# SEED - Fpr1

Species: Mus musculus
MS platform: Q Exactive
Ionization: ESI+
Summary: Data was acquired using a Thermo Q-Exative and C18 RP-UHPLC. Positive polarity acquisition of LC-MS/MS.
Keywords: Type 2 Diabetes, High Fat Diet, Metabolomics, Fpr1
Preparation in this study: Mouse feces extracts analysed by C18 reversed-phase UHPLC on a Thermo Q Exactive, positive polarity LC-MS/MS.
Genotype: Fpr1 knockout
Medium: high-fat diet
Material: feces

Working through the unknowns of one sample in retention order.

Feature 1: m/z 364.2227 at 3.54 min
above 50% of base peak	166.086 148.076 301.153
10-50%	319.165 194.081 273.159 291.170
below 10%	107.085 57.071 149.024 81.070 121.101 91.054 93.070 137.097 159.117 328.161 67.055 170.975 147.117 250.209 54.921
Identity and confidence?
Precursor loses C2H7N to 319.165, C3H9NO2 to 273.159. Fragments with one fitting formula: 107.085 C8H11+, 81.070 C6H9+, 57.071 C4H9+.

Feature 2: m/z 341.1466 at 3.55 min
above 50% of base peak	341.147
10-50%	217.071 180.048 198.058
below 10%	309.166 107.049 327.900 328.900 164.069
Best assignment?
Tentative composition C17H22N2NaO4+.
Annotated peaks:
341.147 C17H22N2NaO4+ precursor
217.071 C10H12NNaO3+•
164.069 C7H11NNaO2+
107.049 C7H7O+

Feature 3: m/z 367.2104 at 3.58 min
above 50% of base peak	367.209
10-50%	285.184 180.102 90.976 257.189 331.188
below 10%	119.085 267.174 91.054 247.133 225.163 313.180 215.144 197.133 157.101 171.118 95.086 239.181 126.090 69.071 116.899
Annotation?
Tentative composition C20H31O6+. This scan alone may not settle the call.
Annotated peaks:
367.209 C20H31O6+ precursor
313.180 C20H25O3+ (3 H2O lost)
285.184 C19H25O2+ (CH6O4 lost)
267.174 C19H23O+
257.189 C18H25O+
247.133 C15H19O3+
225.163 C17H21+
215.144 C15H19O+
197.133 C15H17+
171.118 C13H15+
157.101 C12H13+
119.085 C9H11+
95.086 C7H11+
91.054 C7H7+
69.071 C5H9+

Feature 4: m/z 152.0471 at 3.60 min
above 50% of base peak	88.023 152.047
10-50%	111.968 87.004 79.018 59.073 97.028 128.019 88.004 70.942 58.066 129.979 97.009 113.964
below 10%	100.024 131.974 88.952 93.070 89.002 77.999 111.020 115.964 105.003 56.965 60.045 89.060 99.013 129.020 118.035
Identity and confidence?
Tentative composition C6H11KNO+. Another ion of the same compound would help confirm this. Much of the strong signal is not assigned to this ion.

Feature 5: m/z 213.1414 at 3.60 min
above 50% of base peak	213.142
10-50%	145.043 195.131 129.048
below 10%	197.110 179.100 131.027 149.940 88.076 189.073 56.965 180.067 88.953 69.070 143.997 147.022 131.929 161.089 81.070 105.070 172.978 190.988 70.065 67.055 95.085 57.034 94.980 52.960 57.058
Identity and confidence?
Precursor loses H2O to 195.131.

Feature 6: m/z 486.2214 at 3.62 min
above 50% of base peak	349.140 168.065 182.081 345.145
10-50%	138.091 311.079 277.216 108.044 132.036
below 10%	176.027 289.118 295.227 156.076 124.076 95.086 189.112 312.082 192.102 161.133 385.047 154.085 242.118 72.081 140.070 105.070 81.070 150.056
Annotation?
Fragments with one fitting formula: 168.065 C8H10NO3+, 161.133 C12H17+, 156.076 C6H10N3O2+, 138.091 C8H12NO+, 124.076 C7H10NO+, 108.044 C6H6NO+, 95.086 C7H11+, 72.081 C4H10N+.

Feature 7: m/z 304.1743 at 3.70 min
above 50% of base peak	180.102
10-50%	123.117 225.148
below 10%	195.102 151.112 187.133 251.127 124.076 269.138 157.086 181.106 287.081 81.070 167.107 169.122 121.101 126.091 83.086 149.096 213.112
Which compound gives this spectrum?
Likely formula C14H22O6 ([M+NH4]+, ion C14H26NO6+). Much of the strong signal is not assigned to this ion.

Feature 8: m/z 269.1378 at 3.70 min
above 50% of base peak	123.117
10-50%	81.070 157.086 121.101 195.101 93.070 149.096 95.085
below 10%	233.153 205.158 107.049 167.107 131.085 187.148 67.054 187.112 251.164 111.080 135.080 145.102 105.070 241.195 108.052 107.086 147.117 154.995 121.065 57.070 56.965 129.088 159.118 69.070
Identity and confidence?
Tentative composition C14H21O5+.
Annotated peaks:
195.101 C11H15O3+ (C3H6O2 lost)
187.112 C13H15O+ (CH6O4 lost)
167.107 C10H15O2+
159.118 C12H15+
157.086 C8H13O3+
149.096 C10H13O+
147.117 C11H15+
145.102 C11H13+
135.080 C9H11O+
131.085 C10H11+
123.117 C9H15+
121.101 C9H13+
121.065 C8H9O+
111.080 C7H11O+
107.086 C8H11+
107.049 C7H7O+
105.070 C8H9+
95.085 C7H11+
93.070 C7H9+
81.070 C6H9+
69.070 C5H9+
67.054 C5H7+
57.070 C4H9+

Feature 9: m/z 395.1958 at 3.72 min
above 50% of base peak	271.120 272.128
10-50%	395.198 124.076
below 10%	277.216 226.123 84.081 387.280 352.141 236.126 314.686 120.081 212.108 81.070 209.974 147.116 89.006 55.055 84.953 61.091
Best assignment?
Tentative composition C23H27N2O4+.
Annotated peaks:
395.198 C23H27N2O4+ precursor
272.128 C16H18NO3+
271.120 C16H17NO3+•
226.123 C15H16NO+
124.076 C7H10NO+
84.081 C5H10N+

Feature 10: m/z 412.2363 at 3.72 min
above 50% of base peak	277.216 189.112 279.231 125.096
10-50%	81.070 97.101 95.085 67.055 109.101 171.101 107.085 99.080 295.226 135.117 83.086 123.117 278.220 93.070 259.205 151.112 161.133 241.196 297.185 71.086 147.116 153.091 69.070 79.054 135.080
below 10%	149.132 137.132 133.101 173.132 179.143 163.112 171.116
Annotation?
Tentative composition C18H38NO7S+.
Annotated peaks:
189.112 C9H17O4+
179.143 C12H19O+
173.132 C13H17+
171.101 C9H15O3+
163.112 C11H15O+
161.133 C12H17+
153.091 C9H13O2+
151.112 C10H15O+
149.132 C11H17+
147.116 C11H15+
137.132 C10H17+
135.117 C10H15+
135.080 C9H11O+
133.101 C10H13+
125.096 C8H13O+
123.117 C9H15+
109.101 C8H13+
107.085 C8H11+
99.080 C6H11O+
97.101 C7H13+
95.085 C7H11+
93.070 C7H9+
83.086 C6H11+
81.070 C6H9+
79.054 C6H7+
71.086 C5H11+
69.070 C5H9+
67.055 C5H7+

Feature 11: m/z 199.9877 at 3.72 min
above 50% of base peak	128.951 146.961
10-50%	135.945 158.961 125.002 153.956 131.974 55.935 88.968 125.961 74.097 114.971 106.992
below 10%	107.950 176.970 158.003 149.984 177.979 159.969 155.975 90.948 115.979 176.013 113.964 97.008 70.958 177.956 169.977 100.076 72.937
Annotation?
Likely inorganic or metal-containing ion.

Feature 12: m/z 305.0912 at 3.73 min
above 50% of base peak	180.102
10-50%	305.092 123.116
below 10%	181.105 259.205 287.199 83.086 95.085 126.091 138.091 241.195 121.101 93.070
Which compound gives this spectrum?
Fragments with one fitting formula: 83.086 C6H11+.

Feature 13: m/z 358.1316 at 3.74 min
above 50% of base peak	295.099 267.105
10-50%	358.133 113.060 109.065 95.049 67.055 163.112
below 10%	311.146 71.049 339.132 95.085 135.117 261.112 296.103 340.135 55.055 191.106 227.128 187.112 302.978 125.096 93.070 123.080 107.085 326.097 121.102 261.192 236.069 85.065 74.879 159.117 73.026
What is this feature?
Candidate ion formulas, none certain: C16H24NO6S+, score 0.75. Assuming C16H24NO6S+: main product ions: 295.099 C15H19O4S+, 267.105 C14H19O3S+, 261.112 C15H17O4+, 227.128 C12H19O4+, 191.106 C12H15O2+, 187.112 C13H15O+, 163.112 C11H15O+, 159.117 C12H15+, 135.117 C10H15+, 125.096 C8H13O+, 123.080 C8H11O+, 121.102 C9H13+, 113.060 C6H9O2+, 109.065 C7H9O+, 107.085 C8H11+, 95.085 C7H11+, 95.049 C6H7O+, 93.070 C7H9+, 85.065 C5H9O+, 71.049 C4H7O+, 67.055 C5H7+, 55.055 C4H7+.

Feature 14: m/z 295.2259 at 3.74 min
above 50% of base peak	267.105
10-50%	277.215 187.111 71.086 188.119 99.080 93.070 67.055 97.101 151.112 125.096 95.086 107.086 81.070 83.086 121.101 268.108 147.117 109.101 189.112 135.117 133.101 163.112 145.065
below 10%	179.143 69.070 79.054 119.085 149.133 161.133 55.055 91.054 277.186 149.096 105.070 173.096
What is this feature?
Likely formula C18H30O3 ([M+H]+, ion C18H31O3+).
Annotated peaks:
277.215 C18H29O2+ (H2O lost)
179.143 C12H19O+
163.112 C11H15O+
161.133 C12H17+
151.112 C10H15O+
149.133 C11H17+
149.096 C10H13O+
147.117 C11H15+
145.065 C10H9O+
135.117 C10H15+
133.101 C10H13+
125.096 C8H13O+
121.101 C9H13+
119.085 C9H11+
109.101 C8H13+
107.086 C8H11+
105.070 C8H9+
99.080 C6H11O+
97.101 C7H13+
95.086 C7H11+
93.070 C7H9+
91.054 C7H7+
83.086 C6H11+
81.070 C6H9+
79.054 C6H7+
71.086 C5H11+
69.070 C5H9+
67.055 C5H7+
55.055 C4H7+

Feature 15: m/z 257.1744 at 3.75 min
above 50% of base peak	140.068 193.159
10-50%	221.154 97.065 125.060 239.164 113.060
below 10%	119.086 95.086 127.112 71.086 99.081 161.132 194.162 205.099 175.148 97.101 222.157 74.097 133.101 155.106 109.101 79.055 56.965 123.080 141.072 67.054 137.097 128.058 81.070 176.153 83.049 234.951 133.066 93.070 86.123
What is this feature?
Likely formula C14H24O4 ([M+H]+, ion C14H25O4+).
Annotated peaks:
239.164 C14H23O3+ (H2O lost)
221.154 C14H21O2+ (2 H2O lost)
193.159 C13H21O+ (CH2O2 + H2O lost)
161.132 C12H17+ (C2H8O4 lost)
127.112 C8H15O+
125.060 C7H9O2+
119.086 C9H11+
113.060 C6H9O2+
99.081 C6H11O+
97.065 C6H9O+
95.086 C7H11+
71.086 C5H11+

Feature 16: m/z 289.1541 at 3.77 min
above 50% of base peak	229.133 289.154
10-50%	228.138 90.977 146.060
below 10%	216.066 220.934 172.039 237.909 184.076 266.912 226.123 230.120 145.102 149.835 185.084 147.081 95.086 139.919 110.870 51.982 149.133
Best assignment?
Candidate ion formulas, none certain: C16H21N2O3+, score 0.76. Top candidate: [M+H]+ of C16H20N2O3. Assuming C16H21N2O3+: assigned ions: 229.133 C14H17N2O+, 228.138 C15H18NO+, 216.066 C12H10NO3+, 172.039 C10H6NO2+, 146.060 C9H8NO+. Precursor loses C2H4O2 to 229.133.
